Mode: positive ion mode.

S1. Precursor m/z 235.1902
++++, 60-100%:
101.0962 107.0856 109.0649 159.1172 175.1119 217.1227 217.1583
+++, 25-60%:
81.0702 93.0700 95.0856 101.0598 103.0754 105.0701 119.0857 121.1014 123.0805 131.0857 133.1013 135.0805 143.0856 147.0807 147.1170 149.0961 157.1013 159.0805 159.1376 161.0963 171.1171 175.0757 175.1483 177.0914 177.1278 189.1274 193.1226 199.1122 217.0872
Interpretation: Ion C12H27O4+, likely [M+H]+ of C12H26O4; structure open. Some main peaks are unassigned, so the spectrum may be mixed. Observed at 7.0 min.

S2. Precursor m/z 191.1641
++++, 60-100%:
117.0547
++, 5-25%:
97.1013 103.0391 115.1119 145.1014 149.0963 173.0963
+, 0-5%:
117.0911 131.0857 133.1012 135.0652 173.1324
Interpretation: Ion formula C10H23O3+; adduct and structure open. A better scan would help confirm this. Some main peaks are unassigned, so the spectrum may be mixed. Observed at 7.0 min.

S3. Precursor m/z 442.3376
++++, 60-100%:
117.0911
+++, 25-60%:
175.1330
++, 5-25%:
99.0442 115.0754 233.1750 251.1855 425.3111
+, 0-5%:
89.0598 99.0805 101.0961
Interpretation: Likely PPG (7), CC(O)COC(C)COC(C)COC(C)COC(C)COC(C)COC(C)CO (C21H44O8, [M+NH4]+). Observed at 7.1 min.
Ranked candidates for C21H44O8 [M+NH4]+: PPG (7), CC(O)COC(C)COC(C)COC(C)COC(C)COC(C)COC(C)CO: 75% | CC(O)COCC(C)OCC(C)OCC(C)OCC(C)OCC(C)OCC(C)O: 4% | not listed: 21%

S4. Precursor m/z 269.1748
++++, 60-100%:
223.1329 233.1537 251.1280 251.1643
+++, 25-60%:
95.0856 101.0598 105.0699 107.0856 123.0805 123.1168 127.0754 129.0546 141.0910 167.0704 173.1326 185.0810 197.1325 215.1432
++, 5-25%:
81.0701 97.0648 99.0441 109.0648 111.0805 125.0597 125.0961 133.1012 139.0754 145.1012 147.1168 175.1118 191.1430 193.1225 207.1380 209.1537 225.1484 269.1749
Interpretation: Ion formula C15H25O4+; adduct and structure open. Observed at 7.1 min.

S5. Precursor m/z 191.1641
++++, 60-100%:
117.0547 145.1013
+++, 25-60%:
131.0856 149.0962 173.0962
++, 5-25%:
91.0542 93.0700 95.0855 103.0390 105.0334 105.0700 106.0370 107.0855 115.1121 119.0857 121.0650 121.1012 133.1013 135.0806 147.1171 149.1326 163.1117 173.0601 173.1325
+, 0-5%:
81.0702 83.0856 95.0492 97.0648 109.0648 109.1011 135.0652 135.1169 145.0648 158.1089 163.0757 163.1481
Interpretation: Tentative composition C10H23O3+. A better scan would help confirm this. Some main peaks are unassigned, so the spectrum may be mixed. Observed at 7.1 min.

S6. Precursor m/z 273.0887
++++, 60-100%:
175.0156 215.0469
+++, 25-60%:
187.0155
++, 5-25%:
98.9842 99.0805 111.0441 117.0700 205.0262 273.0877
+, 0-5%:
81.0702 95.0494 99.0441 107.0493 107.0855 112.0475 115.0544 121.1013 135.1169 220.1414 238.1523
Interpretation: Tentative composition C12H18O5P+. Observed at 7.2 min.

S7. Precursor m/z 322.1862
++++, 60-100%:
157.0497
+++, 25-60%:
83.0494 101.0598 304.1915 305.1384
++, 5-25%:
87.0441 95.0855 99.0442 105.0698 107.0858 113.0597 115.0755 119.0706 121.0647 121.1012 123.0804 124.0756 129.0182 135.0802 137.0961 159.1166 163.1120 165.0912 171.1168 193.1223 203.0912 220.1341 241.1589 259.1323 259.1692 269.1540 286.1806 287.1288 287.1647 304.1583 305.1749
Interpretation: Ion C14H28NO7+, likely [M+NH4]+ of C14H24O7; structure open. A better scan would help confirm this. Observed at 7.2 min.

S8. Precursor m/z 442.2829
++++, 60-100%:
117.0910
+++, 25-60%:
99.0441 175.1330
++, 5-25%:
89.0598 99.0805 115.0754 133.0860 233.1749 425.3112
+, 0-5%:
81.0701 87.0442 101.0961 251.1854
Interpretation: Tentative composition C20H44NO7S+. Another ion of the same compound would help confirm this. Observed at 7.2 min.

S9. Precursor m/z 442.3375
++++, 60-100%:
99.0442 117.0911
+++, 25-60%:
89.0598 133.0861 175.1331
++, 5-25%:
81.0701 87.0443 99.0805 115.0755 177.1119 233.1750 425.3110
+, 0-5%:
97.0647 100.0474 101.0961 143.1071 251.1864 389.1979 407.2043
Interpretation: [M+NH4]+ of C21H44O8; a weak lead is PPG (7), CC(O)COC(C)COC(C)COC(C)COC(C)COC(C)COC(C)CO or something close to it. Observed at 7.3 min.

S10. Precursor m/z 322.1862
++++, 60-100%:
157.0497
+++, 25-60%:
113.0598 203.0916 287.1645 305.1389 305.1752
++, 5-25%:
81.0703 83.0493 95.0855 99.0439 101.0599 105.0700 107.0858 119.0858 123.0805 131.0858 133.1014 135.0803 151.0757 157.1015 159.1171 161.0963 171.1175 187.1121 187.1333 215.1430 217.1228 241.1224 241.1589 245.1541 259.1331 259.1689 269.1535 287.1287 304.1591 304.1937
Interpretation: Ion C14H28NO7+, likely [M+NH4]+ of C14H24O7; structure open. Observed at 7.3 min.

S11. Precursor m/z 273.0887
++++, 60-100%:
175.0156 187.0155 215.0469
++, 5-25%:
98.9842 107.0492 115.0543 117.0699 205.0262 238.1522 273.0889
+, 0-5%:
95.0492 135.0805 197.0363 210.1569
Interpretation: Tentative composition C12H18O5P+. Observed at 7.4 min.

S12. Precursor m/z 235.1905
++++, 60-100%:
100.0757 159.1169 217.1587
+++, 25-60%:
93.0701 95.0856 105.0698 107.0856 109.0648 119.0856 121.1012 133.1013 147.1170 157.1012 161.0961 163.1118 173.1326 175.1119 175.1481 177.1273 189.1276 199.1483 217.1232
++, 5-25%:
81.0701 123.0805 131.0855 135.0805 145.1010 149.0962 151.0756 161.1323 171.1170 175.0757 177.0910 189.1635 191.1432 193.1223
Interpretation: Ion formula C12H27O4+; adduct and structure open. A better scan would help confirm this. Some main peaks are unassigned, so the spectrum may be mixed. Observed at 7.4 min.

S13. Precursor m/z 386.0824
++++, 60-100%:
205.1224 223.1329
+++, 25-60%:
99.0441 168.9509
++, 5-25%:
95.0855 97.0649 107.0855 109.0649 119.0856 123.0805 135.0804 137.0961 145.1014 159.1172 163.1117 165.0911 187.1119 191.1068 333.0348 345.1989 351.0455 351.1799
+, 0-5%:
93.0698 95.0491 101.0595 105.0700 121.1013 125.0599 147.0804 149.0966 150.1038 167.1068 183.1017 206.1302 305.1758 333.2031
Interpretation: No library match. Formula candidates: C10H22NNaO11P+, score 0.16. Losses from the precursor: H2O + NH3 to 351.0455. By mass alone: 163.1117 C11H15O+, 145.1014 C11H13+, 137.0961 C9H13O+, 109.0649 C7H9O+, 99.0441 C5H7O2+. Observed at 7.4 min.

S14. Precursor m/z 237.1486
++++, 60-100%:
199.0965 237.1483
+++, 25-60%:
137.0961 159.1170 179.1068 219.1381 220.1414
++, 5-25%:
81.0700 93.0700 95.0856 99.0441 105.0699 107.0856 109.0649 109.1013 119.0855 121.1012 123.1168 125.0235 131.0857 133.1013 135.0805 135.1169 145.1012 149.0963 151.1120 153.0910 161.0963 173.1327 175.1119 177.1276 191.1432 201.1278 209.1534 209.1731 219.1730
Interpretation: Ion formula C14H21O3+; adduct and structure open. Observed at 7.4 min.

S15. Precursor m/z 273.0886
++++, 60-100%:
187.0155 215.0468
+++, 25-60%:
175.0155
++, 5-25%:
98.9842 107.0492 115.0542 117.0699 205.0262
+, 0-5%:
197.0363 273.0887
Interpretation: Assigned ions: 215.0468 C9H12O4P+, 187.0155 C7H8O4P+. Tentative composition C12H18O5P+. Observed at 7.5 min.

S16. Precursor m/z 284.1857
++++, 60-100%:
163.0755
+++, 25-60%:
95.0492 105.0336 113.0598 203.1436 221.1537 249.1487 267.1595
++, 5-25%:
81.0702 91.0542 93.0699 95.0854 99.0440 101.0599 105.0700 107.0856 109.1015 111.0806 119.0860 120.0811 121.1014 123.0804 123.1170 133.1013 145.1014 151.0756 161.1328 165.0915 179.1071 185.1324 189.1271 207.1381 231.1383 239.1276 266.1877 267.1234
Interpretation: Peaks explained: 249.1487 C15H21O3+, 221.1537 C14H21O2+, 113.0598 C6H9O2+, 95.0492 C6H7O+. Ion C15H26NO4+, likely [M+NH4]+ of C15H22O4; structure open. Observed at 7.6 min.

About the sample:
Source given for the study: environmental samples
Acquired on: Q Exactive
Study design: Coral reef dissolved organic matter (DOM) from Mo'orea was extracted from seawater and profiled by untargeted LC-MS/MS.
Method: Q Exactive LC-MS/MS, PPL extract
Setting: coral reef, Mo'orea
Material: seawater DOM (PPL extract)
Dataset: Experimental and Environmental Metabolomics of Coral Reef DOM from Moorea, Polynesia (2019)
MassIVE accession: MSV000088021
